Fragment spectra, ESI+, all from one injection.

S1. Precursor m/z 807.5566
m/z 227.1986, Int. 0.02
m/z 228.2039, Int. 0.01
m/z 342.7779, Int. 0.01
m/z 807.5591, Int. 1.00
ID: Tentative composition C44H80NaO11+. Another ion of the same compound would help confirm this. tR 566 s.

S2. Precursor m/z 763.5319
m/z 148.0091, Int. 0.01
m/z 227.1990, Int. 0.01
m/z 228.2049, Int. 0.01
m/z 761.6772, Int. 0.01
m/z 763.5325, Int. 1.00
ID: Tentative composition C42H76NaO10+. Another ion of the same compound would help confirm this. tR 568 s.

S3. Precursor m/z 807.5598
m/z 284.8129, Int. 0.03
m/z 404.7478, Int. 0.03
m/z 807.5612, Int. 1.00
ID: The ion is C44H80NaO11+. Another ion of the same compound would help confirm this. tR 568 s.

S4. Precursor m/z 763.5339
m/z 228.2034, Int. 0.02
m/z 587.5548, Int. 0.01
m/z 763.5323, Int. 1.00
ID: The ion is C42H76NaO10+. Another ion of the same compound would help confirm this. tR 569 s.

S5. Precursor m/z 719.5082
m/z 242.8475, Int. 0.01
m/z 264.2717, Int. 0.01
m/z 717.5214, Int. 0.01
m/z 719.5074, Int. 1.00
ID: The ion is C40H72NaO9+. Another ion of the same compound would help confirm this. tR 571 s.

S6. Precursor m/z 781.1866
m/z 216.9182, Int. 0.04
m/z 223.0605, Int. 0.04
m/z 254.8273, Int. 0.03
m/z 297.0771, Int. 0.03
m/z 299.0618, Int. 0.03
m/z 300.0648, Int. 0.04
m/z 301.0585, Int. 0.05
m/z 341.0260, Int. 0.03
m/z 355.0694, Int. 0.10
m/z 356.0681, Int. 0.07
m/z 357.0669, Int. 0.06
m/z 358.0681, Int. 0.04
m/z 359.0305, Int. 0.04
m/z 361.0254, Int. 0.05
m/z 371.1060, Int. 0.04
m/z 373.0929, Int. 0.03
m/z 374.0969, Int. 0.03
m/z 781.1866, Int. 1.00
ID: Reads as siloxane background ion. Estimated probability 0.95. tR 584 s.

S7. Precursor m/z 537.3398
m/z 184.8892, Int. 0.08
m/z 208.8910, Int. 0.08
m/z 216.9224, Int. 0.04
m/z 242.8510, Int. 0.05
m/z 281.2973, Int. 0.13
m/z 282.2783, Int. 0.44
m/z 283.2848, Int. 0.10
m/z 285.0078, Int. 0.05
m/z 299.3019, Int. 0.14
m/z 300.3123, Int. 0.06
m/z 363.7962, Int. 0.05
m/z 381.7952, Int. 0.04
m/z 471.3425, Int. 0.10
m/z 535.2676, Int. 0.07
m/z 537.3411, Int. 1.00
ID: Tentative composition C28H50NaO8+. Another ion of the same compound would help confirm this. tR 606 s.

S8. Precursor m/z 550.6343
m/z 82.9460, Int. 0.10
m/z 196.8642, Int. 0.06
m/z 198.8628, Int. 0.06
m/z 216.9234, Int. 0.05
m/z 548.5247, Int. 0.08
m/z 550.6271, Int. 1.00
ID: Reads as inorganic or metal-containing ion. Estimated probability 0.65. tR 611 s.

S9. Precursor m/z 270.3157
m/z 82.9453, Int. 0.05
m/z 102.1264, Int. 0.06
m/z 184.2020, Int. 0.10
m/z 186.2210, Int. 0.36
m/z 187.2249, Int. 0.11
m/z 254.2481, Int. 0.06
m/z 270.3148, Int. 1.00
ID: The ion is C18H40N+. This scan alone may not settle the call. tR 613 s.

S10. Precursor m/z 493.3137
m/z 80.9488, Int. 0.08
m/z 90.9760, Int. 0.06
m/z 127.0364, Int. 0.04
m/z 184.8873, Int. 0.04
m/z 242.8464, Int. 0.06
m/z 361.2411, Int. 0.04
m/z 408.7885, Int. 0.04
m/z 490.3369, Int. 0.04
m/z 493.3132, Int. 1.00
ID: Tentative composition C26H46NaO7+. Another ion of the same compound would help confirm this. tR 629 s.

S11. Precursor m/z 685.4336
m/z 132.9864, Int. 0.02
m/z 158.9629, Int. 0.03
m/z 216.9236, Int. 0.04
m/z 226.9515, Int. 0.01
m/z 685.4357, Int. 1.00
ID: The ion is C42H63NaO4P+. Another ion of the same compound would help confirm this. tR 650 s.

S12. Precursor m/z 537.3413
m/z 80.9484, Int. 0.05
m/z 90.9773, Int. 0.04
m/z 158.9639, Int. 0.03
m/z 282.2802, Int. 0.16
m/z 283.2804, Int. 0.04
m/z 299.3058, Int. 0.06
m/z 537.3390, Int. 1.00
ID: Tentative composition C28H50NaO8+. Another ion of the same compound would help confirm this. tR 658 s.

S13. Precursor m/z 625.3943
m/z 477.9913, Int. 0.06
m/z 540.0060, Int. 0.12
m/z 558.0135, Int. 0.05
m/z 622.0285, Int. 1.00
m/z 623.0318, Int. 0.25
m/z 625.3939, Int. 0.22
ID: Tentative composition C32H58NaO10+. Another ion of the same compound would help confirm this. Much of the strong signal is not assigned to this ion. tR 666 s.

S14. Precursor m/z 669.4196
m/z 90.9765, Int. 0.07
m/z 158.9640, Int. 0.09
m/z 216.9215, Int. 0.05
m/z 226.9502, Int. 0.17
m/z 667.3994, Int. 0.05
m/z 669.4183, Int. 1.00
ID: Tentative composition C34H62NaO11+. Another ion of the same compound would help confirm this. tR 666 s.

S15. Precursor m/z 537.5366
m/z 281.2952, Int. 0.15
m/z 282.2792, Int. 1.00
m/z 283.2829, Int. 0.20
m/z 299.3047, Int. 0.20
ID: [M+H]+ of C34H68N2O2; a weak lead is N-[2-(hexadecanoylamino)ethyl]hexadecanamide, CCCCCCCCCCCCCCCC(=O)NCCNC(=O)CCCCCCCCCCCCCCC or something close to it. Estimated probability 0.68. tR 677 s.
Ranked candidates for C34H68N2O2 [M+H]+: N-[2-(hexadecanoylamino)ethyl]hexadecanamide, CCCCCCCCCCCCCCCC(=O)NCCNC(=O)CCCCCCCCCCCCCCC: 0.68; not listed: 0.32

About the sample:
Organism: Homo sapiens
Acquired on: maXis
Preparation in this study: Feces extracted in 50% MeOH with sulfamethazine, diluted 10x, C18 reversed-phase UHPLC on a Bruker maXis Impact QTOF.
Run details: material: feces; extract: 50% methanol; clinical group: HIV infection with opioid and methamphetamine addiction; treatment: with buffer; method: C18 RP-UHPLC, Bruker maXis Impact
Dataset: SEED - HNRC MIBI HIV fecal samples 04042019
